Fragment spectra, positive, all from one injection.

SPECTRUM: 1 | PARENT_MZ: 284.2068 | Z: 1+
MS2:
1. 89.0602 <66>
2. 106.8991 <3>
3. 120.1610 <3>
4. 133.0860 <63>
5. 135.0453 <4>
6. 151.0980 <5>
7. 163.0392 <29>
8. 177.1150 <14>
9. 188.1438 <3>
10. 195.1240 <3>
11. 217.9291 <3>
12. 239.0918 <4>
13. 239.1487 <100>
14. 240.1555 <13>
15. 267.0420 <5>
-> [M+NH4]+ of C12H26O6; best candidate, uncertain: 3,6,9,12,15-Pentaoxaheptadecan-1-ol, CCOCCOCCOCCOCCOCCO. Likely class: Organooxygen compounds. This scan alone may not settle the call. Retention 56 s.
Candidates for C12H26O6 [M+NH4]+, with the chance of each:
3,6,9,12,15-Pentaoxaheptadecan-1-ol, CCOCCOCCOCCOCCOCCO: 0.50
not listed: 0.50
Peaks:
89.0602 = C4H9O2+
133.0860 = C6H13O3+
239.1487 = C10H23O6+

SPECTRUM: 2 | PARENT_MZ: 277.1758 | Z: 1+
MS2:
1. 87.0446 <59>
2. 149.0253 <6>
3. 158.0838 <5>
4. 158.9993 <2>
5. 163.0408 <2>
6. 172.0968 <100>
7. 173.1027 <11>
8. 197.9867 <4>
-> Tentative composition C12H25N2O5+. Retention 53 s.
Peaks:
87.0446 = C4H7O2+
172.0968 = C8H14NO3+

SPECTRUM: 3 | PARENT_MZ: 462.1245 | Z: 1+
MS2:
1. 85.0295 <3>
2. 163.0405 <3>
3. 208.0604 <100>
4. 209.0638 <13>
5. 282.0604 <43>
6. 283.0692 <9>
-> Tentative composition C18H24NO13+. Retention 57 s.
Peaks:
208.0604 = C10H10NO4+
282.0604 = C12H12NO7+

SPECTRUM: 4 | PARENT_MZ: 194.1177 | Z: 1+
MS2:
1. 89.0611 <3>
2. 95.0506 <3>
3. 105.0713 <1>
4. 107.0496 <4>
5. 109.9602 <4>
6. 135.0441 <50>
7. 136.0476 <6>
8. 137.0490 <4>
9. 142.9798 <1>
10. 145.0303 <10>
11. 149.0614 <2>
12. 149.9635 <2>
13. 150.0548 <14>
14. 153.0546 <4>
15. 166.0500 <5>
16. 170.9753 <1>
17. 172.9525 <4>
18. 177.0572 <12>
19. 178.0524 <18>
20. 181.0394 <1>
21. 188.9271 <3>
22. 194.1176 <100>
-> Tentative composition C11H16NO2+. Retention 59 s.
Peaks:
107.0496 = C7H7O+
135.0441 = C8H7O2+
150.0548 = C8H8NO2+
194.1176 = precursor

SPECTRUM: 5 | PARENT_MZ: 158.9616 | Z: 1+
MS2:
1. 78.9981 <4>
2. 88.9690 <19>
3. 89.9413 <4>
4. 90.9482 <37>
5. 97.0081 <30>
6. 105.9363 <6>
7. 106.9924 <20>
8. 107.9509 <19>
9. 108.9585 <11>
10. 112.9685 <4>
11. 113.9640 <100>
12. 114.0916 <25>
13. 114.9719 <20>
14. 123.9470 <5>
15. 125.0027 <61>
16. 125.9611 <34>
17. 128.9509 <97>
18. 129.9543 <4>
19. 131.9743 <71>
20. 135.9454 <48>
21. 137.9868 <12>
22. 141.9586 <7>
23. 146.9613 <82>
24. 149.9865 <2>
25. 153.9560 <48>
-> Likely inorganic or metal-containing ion. Retention 55 s.

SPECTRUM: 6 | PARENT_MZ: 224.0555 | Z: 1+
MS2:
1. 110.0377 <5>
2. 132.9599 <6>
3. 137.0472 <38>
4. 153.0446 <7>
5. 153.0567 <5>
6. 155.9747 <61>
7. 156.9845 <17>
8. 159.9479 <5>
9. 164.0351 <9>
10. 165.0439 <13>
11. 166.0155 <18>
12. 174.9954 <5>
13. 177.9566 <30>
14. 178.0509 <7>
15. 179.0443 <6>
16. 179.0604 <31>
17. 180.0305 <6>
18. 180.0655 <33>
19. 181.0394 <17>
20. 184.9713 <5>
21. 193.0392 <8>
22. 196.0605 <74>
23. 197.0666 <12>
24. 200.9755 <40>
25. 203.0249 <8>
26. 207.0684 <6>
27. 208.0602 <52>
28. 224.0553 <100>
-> Ion formula C10H10NO5+; adduct and structure open. This scan alone may not settle the call. Retention 50 s.

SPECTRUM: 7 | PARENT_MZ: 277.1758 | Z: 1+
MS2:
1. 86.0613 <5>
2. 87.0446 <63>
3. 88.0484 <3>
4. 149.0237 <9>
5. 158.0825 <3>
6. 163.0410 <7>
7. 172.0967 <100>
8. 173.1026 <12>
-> Tentative composition C12H25N2O5+. Retention 59 s.
Peaks:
87.0446 = C4H7O2+
149.0237 = C8H5O3+
172.0967 = C8H14NO3+

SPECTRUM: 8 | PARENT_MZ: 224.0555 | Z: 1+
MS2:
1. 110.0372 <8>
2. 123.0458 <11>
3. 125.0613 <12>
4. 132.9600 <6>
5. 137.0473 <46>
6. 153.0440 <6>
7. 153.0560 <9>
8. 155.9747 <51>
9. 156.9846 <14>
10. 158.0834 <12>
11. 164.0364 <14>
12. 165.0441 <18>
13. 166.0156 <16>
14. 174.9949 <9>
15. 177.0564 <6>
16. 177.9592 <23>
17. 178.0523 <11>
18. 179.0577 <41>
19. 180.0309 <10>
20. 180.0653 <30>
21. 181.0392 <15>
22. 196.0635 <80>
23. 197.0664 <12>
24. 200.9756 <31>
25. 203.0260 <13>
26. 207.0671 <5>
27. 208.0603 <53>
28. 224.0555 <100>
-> Ion formula C10H10NO5+; adduct and structure open. This scan alone may not settle the call. Retention 56 s.

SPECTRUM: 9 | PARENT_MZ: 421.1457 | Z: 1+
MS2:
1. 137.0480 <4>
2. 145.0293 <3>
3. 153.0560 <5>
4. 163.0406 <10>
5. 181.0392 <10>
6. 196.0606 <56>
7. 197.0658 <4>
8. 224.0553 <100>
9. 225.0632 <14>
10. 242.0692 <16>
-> [M+NH4]+ of C16H21NO11; probably COc1ccc2c(c1OC)OC(OC1OC(CO)C(O)C(O)C1O)C(=O)N2O or a near isomer. Likely class: Organooxygen compounds. Retention 54 s.
Candidates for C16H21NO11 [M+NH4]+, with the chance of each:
COc1ccc2c(c1OC)OC(OC1OC(CO)C(O)C(O)C1O)C(=O)N2O: 0.72
not listed: 0.28
Peaks:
153.0560 = C8H9O3+
196.0606 = C9H10NO4+
224.0553 = C10H10NO5+
225.0632 = C10H11NO5+•
242.0692 = C13H10N2O3+•

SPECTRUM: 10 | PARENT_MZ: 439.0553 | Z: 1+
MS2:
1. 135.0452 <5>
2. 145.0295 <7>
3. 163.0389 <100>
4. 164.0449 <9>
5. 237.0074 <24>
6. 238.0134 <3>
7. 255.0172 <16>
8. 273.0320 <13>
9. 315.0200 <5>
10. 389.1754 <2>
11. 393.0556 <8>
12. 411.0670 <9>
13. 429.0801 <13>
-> Likely calcium adduct ion: CaC17H19O11+. Retention 61 s.

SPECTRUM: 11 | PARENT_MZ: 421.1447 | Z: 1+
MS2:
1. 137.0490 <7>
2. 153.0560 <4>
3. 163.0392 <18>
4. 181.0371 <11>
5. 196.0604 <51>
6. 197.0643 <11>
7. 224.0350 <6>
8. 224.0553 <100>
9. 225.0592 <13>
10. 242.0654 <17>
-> [M+NH4]+ of C16H21NO11; probably COc1ccc2c(c1OC)OC(OC1OC(CO)C(O)C(O)C1O)C(=O)N2O or a near isomer. Likely class: Organooxygen compounds. Retention 60 s.
Candidates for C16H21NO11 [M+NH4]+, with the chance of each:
COc1ccc2c(c1OC)OC(OC1OC(CO)C(O)C(O)C1O)C(=O)N2O: 0.71
not listed: 0.29
Peaks:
163.0392 = C9H7O3+
181.0371 = C8H7NO4+•
196.0604 = C9H10NO4+
224.0553 = C10H10NO5+
242.0654 = C10H12NO6+

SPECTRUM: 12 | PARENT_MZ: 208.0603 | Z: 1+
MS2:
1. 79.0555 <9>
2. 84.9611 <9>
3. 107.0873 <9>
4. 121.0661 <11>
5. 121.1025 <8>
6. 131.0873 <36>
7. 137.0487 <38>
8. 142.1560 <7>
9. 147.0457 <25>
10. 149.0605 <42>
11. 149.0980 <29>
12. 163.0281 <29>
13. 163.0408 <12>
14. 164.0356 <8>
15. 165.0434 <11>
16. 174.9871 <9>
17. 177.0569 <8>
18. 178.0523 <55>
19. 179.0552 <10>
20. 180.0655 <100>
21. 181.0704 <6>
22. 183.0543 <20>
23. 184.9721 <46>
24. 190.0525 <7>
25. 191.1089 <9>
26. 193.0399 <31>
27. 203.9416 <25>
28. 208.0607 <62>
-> Tentative composition C10H10NO4+. Retention 53 s.

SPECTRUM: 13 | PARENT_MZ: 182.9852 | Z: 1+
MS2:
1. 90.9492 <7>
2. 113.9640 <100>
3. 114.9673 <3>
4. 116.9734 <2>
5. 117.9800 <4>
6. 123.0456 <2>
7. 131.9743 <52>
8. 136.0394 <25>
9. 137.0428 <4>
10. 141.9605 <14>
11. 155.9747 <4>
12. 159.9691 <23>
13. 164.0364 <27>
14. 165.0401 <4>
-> Likely inorganic or metal-containing ion. Retention 53 s.

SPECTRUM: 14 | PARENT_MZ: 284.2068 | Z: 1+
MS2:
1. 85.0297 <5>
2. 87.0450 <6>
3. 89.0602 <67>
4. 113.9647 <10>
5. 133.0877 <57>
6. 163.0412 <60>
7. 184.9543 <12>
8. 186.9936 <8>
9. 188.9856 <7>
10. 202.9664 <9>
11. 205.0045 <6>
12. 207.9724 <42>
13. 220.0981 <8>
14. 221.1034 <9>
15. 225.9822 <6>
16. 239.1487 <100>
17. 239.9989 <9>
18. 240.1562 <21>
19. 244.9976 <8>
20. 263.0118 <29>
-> Ion formula C12H30NO6+; adduct and structure open. This scan alone may not settle the call. Retention 50 s.

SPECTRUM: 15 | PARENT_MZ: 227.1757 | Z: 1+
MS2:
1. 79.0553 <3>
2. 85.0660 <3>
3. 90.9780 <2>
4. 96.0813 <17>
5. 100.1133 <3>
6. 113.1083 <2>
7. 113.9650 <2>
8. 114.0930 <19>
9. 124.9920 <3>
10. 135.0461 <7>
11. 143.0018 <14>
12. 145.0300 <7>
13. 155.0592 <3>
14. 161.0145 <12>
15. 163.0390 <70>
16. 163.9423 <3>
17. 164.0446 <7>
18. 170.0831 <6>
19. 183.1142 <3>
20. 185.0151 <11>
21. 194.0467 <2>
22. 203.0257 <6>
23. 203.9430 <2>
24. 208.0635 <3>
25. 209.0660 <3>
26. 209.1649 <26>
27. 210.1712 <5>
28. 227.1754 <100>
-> Tentative composition C12H23N2O2+. Retention 50 s.

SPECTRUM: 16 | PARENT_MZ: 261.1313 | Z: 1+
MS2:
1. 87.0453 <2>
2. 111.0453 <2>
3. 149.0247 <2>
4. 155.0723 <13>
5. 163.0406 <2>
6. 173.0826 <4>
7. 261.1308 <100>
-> Tentative composition C10H22NaO6+. Another ion of the same compound would help confirm this. Retention 51 s.

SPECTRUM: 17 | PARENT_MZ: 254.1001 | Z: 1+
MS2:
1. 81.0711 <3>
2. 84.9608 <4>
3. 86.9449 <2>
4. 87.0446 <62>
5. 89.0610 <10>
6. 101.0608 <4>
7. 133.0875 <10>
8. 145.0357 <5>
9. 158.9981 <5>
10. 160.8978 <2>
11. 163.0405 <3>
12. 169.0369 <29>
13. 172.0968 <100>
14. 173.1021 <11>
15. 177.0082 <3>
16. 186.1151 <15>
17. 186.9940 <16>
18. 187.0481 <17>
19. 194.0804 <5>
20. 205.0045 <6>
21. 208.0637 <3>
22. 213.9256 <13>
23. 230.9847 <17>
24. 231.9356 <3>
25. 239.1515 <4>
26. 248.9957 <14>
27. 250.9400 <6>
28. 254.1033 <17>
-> Ion C10H17NNaO5+, likely [M+Na]+ of C10H17NO5; structure open. Retention 55 s.
Candidates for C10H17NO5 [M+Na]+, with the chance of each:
2-[acetyl(2-acetyloxyethyl)amino]ethyl acetate, CC(=O)OCCN(CCOC(C)=O)C(C)=O: 0.45
not listed: 0.55
Peaks:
87.0446 = C4H7O2+
172.0968 = C8H14NO3+
254.1033 = precursor

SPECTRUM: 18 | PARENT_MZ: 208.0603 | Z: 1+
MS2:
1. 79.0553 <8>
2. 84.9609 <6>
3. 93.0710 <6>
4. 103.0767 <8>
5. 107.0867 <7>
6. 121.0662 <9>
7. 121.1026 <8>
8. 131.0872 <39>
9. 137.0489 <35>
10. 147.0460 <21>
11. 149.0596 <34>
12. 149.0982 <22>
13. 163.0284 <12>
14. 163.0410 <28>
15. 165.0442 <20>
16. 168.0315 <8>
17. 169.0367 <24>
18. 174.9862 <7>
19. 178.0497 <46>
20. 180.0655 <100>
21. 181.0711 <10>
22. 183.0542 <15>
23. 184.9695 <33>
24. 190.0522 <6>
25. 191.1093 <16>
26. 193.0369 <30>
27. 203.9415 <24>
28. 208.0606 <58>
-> Tentative composition C10H10NO4+. Retention 59 s.

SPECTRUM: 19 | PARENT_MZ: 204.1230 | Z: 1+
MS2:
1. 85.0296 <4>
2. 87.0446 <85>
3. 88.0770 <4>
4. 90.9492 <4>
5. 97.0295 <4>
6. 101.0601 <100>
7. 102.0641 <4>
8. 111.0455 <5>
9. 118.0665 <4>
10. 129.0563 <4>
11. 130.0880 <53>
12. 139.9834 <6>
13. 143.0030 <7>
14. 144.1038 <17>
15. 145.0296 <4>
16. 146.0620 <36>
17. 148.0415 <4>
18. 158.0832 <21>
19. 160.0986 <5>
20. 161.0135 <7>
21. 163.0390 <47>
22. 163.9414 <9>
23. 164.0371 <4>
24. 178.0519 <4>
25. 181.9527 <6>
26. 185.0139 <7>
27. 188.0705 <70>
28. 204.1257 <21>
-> Tentative composition C9H18NO4+. Some main peaks are unassigned, so the spectrum may be mixed. Retention 58 s.

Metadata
Sample origin: Zea mays
Mass spectrometer: Q-Exactive
Health: infected
Method: Q-Exactive LC-MS/MS
Dataset: 3D-Maize I
